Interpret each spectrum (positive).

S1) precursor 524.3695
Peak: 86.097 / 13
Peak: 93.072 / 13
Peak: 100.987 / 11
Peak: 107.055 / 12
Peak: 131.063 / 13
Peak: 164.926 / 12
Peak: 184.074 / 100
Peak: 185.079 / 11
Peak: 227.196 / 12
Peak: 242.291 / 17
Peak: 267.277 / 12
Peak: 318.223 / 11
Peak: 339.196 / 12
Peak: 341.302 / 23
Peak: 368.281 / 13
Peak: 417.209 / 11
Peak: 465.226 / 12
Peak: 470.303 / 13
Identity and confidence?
Ion formula probably C26H55NO7P+. RT = 438 s

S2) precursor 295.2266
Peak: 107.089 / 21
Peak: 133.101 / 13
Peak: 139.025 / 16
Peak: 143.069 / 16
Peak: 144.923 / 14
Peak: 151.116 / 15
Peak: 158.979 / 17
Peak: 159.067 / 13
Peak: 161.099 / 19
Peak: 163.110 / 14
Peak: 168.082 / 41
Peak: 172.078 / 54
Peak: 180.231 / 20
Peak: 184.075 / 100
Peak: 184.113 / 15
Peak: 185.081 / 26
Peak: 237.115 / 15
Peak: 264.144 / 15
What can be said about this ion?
By mass alone: 133.101 C10H13+. RT = 428 s

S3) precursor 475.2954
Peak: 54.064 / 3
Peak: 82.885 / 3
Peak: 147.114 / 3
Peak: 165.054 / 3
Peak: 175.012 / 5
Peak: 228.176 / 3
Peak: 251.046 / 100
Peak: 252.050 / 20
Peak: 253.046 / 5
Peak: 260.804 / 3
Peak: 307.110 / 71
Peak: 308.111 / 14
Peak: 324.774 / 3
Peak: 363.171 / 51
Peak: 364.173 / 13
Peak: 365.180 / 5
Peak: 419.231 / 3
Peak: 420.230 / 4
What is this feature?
Likely formula C28H43O4P ([M+H]+, ion C28H44O4P+). Class: Organic phosphoric acids and derivatives. RT = 494 s.
Annotated peaks: m/z 363.171 C20H28O4P+ (loss of C8H16); m/z 307.110 C16H20O4P+ (loss of C12H24); m/z 251.046 C12H12O4P+
Structure candidates for C28H43O4P [M+H]+, most likely first: bis(2,4-ditert-butylphenyl) hydrogen phosphate, CC(C)(C)c1ccc(OP(=O)(O)Oc2ccc(C(C)(C)C)cc2C(C)(C)C)c(C(C)(C)C)c1 30%; bis(2,6-ditert-butylphenyl) hydrogen phosphate, CC(C)(C)c1cccc(C(C)(C)C)c1OP(=O)(O)Oc1c(C(C)(C)C)cccc1C(C)(C)C 7%; CC(C)(C)CC(C)(C)c1ccc(OP(=O)(O)Oc2ccc(C(C)(C)CC(C)(C)C)cc2)cc1 4%; bis(3,5-ditert-butylphenyl) hydrogen phosphate, CC(C)(C)c1cc(OP(=O)(O)Oc2cc(C(C)(C)C)cc(C(C)(C)C)c2)cc(C(C)(C)C)c1 3%; not listed 56%

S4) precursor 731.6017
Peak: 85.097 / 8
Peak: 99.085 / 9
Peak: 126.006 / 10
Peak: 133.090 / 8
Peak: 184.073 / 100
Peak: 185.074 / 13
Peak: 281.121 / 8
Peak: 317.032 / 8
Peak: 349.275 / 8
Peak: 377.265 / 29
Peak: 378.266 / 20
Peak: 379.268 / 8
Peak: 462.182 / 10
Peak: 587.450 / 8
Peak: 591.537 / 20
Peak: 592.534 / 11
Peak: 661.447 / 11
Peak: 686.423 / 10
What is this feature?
Ion formula probably C41H84N2O6P+. This scan alone may not settle the call. RT = 486 s.
Annotated peaks: m/z 587.450 C32H64N2O5P+ (loss of C9H20O); m/z 184.073 C5H15NO4P+

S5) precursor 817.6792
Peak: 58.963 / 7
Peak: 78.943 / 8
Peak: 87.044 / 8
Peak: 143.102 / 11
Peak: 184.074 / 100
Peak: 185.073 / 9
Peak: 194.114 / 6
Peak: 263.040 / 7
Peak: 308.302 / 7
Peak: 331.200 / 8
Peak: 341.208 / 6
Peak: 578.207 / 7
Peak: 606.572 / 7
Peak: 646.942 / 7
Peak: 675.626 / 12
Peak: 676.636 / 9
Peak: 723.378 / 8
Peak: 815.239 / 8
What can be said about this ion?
A weak lead: PC O-38:2, C46H90NO7P, [M+NH4]+. RT = 452 s.
Annotated peaks: m/z 676.636 C40H87NO4P+ (loss of C6H7NO3); m/z 184.074 C5H15NO4P+; m/z 87.044 C4H7O2+

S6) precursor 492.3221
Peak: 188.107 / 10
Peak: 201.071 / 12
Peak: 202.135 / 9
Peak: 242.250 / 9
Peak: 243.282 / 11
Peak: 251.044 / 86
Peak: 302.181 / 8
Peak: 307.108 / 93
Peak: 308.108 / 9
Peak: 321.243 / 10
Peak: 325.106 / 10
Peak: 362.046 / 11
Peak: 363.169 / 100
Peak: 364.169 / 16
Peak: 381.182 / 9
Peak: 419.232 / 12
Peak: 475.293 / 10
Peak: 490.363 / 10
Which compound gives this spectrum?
Ion formula probably C30H42N3O3+. RT = 493 s.
Annotated peaks: m/z 475.293 C30H39N2O3+ (loss of NH3); m/z 419.232 C26H31N2O3+ (loss of C4H11N); m/z 364.169 C21H22N3O3+ (loss of C9H20); m/z 363.169 C22H23N2O3+ (loss of C8H19N); m/z 321.243 C20H33O3+ (loss of C10H9N3); m/z 307.108 C18H15N2O3+ (loss of C12H27N); m/z 201.071 C16H9+; m/z 188.107 C12H14NO+

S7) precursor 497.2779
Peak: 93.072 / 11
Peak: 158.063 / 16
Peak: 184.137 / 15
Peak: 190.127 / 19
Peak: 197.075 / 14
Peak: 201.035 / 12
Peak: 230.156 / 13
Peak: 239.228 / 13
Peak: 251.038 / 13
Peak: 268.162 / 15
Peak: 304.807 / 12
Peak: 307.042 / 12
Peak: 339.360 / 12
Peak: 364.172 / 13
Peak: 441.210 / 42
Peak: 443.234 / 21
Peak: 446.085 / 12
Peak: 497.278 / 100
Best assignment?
Ion formula probably C28H43NaO4P+. This ion alone may not settle the call. Much of the strong signal is not assigned to this ion. RT = 494 s

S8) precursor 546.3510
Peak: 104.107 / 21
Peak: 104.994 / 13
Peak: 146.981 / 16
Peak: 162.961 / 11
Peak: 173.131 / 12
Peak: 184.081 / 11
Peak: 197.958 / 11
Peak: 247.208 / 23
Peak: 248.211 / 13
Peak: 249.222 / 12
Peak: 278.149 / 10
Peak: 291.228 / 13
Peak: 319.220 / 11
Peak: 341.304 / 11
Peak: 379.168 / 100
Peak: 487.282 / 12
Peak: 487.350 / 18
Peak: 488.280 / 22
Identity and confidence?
Ion formula C26H54NNaO7P+; adduct and structure open. This scan alone may not settle the call. RT = 445 s

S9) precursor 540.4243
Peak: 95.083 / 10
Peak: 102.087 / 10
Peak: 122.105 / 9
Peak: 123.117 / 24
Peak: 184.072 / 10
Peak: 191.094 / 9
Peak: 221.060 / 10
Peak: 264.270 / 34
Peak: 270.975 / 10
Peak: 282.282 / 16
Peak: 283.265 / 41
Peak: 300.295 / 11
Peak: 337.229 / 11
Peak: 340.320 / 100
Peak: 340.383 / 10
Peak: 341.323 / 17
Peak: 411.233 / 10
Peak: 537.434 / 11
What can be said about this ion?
Ion formula probably C31H58NO6+. RT = 470 s.
Annotated peaks: m/z 340.320 C21H42NO2+; m/z 283.265 C18H35O2+; m/z 264.270 C18H34N+; m/z 123.117 C9H15+

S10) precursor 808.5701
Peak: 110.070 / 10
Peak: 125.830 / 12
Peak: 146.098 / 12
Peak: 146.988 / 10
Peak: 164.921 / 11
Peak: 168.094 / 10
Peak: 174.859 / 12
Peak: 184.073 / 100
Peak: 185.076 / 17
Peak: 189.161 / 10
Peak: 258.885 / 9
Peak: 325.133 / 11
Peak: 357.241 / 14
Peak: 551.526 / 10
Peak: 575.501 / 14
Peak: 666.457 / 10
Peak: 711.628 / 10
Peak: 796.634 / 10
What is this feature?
Likely formula C42H82NO11P ([M+H]+, ion C42H83NO11P+). Class: Glycerophospholipids. RT = 472 s.
Annotated peaks: m/z 575.501 C37H67O4+; m/z 184.073 C5H15NO4P+; m/z 146.098 C10H12N+
Structure candidates, most likely first: CCCCCCCCCCCCCCCC(=O)OCC(COP(=O)([O-])OCC[N+](C)(C)C)OC(=O)CCCCCCCC1OOC(CCCCCCCC)O1 as [M+H]+ 30%; CCCCCCCCCCCCCCCC(=O)OCC(COP(=O)(O)OCC[N+](C)(C)C)OC(=O)CCCCCCCC1OOOC1CCCCCCCC as [M]+ 3%; not listed 67%

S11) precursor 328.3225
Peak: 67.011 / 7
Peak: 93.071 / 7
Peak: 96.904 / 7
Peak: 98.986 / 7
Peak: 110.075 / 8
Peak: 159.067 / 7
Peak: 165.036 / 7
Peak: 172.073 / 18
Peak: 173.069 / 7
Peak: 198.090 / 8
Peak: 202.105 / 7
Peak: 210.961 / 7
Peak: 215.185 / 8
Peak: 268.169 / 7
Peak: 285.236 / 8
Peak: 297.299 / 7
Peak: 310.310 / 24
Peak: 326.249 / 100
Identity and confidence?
Ion formula probably C20H42NO2+. Much of the strong signal is not assigned to this ion. RT = 434 s

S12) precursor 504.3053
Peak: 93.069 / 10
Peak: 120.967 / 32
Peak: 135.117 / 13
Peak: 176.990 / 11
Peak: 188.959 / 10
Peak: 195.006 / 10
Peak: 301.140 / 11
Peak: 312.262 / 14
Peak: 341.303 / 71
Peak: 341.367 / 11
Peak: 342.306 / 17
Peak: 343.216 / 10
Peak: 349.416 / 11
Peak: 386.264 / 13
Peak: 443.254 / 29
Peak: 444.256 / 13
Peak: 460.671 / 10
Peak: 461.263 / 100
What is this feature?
Likely the lipid LPE 18:0 (C23H48NO7P, [M+Na]+). RT = 440 s.
Annotated peaks: m/z 461.263 C21H43NaO7P+ (loss of C2H5N); m/z 443.254 C21H41NaO6P+ (loss of C2H7NO); m/z 341.303 C21H41O3+ (loss of C2H7NNaO4P); m/z 301.140 C11H26O7P+; m/z 135.117 C10H15+

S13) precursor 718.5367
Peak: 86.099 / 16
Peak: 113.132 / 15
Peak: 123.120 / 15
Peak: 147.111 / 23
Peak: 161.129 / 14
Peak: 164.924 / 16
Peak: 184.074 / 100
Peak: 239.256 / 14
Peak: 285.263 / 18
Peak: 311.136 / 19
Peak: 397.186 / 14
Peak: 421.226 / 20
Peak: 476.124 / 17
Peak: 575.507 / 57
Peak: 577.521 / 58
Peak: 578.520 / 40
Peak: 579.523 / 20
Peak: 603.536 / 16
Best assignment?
Ion formula probably C39H77NO8P+. Class: Glycerophospholipids. RT = 466 s.
Annotated peaks: m/z 577.521 C37H69O4+ (loss of C2H8NO4P); m/z 575.507 C37H67O4+ (loss of C2H10NO4P); m/z 113.132 C8H17+

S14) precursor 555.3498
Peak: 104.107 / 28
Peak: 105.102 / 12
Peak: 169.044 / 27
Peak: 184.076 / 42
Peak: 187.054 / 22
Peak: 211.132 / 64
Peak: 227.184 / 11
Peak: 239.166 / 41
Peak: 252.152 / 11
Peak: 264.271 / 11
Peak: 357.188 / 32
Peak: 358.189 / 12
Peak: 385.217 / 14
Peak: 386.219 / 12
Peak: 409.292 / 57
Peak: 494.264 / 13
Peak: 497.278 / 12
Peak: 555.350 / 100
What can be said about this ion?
Mass differences fit C6H10O4 to 409.292. By mass alone: 105.102 C4H13N2O+, 104.107 C5H14NO+. Commonly read as 104.107 (choline), though other structures fit. RT = 488 s

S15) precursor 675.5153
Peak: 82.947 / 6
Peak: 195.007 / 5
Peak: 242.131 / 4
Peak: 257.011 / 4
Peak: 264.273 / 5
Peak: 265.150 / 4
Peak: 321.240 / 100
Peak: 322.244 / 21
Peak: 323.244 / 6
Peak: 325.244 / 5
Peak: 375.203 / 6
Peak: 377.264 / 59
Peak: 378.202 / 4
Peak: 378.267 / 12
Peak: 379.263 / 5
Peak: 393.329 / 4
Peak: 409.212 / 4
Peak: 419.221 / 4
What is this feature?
Ion formula probably C39H72NaO7+. RT = 476 s.
Annotated peaks: m/z 377.264 C21H38NaO4+

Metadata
Species named by the depositors: Homo sapiens
Acquired on: maXis
Preparation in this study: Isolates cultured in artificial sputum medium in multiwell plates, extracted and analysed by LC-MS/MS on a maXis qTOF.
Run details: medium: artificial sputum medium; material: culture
Title: CF Strains ASM Media
Accession: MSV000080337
